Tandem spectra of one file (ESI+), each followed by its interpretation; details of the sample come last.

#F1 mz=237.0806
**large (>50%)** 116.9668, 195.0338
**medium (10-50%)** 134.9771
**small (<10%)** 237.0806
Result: Likely calcium adduct ion: CaC8H21O3S+. It comes off at 2523 s.

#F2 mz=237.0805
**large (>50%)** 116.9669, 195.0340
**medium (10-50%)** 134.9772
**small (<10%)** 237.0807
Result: Likely calcium adduct ion: CaC8H21O3S+. It comes off at 2587 s.

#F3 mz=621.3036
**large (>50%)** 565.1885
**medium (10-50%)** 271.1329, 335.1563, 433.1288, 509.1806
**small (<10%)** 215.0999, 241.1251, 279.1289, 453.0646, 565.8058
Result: The ion is C33H51O7P2+. A better scan would help confirm this. It comes off at 2539 s.

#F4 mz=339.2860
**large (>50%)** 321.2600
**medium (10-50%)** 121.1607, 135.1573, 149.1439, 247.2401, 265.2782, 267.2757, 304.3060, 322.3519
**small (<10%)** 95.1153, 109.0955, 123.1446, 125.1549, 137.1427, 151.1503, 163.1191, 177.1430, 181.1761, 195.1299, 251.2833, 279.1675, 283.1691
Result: Tentative composition C21H39O3+. Possibly formed in the source. Some main peaks are unassigned, so the spectrum may be mixed. It comes off at 2633 s.

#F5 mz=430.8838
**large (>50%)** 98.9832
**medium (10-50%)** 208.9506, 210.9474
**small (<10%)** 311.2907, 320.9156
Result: Likely inorganic or metal-containing ion. It comes off at 2592 s.

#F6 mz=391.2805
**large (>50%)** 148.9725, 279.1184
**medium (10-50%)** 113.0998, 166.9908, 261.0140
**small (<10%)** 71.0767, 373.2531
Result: Tentative composition C24H39O4+. A better scan would help confirm this. Some main peaks are unassigned, so the spectrum may be mixed. It comes off at 2635 s.

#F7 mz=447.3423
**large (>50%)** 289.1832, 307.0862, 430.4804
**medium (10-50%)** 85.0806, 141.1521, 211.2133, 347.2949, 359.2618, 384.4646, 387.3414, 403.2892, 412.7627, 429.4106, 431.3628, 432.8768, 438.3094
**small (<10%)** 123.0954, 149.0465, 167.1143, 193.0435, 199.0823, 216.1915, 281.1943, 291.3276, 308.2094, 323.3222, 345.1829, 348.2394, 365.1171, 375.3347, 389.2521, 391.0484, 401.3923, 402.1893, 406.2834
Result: Tentative composition C28H47O4+. Some main peaks are unassigned, so the spectrum may be mixed. It comes off at 2647 s.

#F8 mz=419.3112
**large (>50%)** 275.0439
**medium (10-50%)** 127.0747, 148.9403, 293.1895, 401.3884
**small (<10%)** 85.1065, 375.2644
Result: The ion is C26H43O4+. A better scan would help confirm this. Some main peaks are unassigned, so the spectrum may be mixed. It comes off at 2644 s.

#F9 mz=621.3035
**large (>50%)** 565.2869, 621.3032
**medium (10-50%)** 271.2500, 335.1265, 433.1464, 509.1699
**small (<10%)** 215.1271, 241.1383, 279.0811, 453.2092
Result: The ion is C33H51O7P2+. A better scan would help confirm this. It comes off at 2605 s.

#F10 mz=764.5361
**large (>50%)** 623.5469 [C39H76O3P+]
**medium (10-50%)** 184.0815, 579.6273, 746.6907
**small (<10%)** 339.2578, 705.5269, 706.4257, 745.8583, 747.6089
Result: Tentative composition C40H79NO10P+. It comes off at 2565 s.

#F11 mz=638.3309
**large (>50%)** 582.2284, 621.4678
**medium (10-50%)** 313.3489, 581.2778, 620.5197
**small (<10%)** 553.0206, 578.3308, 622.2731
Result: Tentative composition C33H54NO7P2+. Another ion of the same compound would help confirm this. Some main peaks are unassigned, so the spectrum may be mixed. It comes off at 2582 s.

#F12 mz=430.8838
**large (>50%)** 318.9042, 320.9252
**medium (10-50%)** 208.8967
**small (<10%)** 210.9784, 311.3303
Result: Likely inorganic or metal-containing ion. A better scan would help confirm this. It comes off at 2528 s.

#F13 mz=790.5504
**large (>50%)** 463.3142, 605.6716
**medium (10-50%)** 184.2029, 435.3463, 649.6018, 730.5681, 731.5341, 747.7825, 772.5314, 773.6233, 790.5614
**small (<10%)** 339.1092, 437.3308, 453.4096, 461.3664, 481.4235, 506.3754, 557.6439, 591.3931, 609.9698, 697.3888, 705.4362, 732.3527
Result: Tentative composition C42H81NO10P+. A better scan would help confirm this. It comes off at 2573 s.

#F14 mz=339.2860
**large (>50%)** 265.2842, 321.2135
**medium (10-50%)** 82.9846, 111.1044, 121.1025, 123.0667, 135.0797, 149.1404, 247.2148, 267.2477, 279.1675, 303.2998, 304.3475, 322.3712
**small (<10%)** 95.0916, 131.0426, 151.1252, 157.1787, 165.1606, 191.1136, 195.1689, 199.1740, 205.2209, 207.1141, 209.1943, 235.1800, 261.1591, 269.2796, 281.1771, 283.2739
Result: The ion is C21H39O3+. A better scan would help confirm this. Some main peaks are unassigned, so the spectrum may be mixed. It comes off at 2566 s.

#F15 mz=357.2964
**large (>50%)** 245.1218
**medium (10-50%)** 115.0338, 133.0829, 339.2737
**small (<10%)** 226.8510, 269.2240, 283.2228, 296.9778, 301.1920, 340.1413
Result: Tentative composition C21H41O4+. Some main peaks are unassigned, so the spectrum may be mixed. It comes off at 2536 s.

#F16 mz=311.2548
**large (>50%)** 311.2549 [precursor]
**medium (10-50%)** 95.0845 [C7H11+], 121.0999 [C9H13+], 135.1153 [C10H15+]
**small (<10%)** 93.0690 [C7H9+], 97.0638 [C6H9O+], 97.1002 [C7H13+], 107.0845 [C8H11+], 109.1001 [C8H13+], 111.0793 [C7H11O+], 111.1157 [C8H15+], 113.0947 [C7H13O+], 115.0744 [C6H11O2+], 123.1156 [C9H15+], 125.0948 [C8H13O+], 127.1103 [C8H15O+], 137.1308 [C10H17+], 139.1103 [C9H15O+], 149.1307 [C11H17+], 151.1463 [C11H19+], 153.1257 [C10H17O+], 163.1460 [C12H19+], 167.1411 [C11H19O+], 177.1619 [C13H21+], 208.8704, 219.2081 [C16H27+ (loss of C3H8O3)], 237.2184 [C16H29O+ (loss of C3H6O2)], 252.2044, 253.8872, 268.9472
Result: The ion is C19H35O3+. It comes off at 2557 s.

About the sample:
Sample origin: Homo sapiens
Acquired on: LTQ Orbitrap Velos
Study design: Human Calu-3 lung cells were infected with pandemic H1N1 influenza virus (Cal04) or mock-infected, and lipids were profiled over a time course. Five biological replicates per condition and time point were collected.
This injection: extract: MPLEx chloroform/methanol, organic phase (lipids); treatment: pandemic H1N1 influenza virus (Cal04); strain: Calu-3; time: 12 h; method: lipidomics LC-MS/MS, positive mode, C18 column, LTQ Orbitrap Velos; material: cultured lung cells, lipid extract
Study: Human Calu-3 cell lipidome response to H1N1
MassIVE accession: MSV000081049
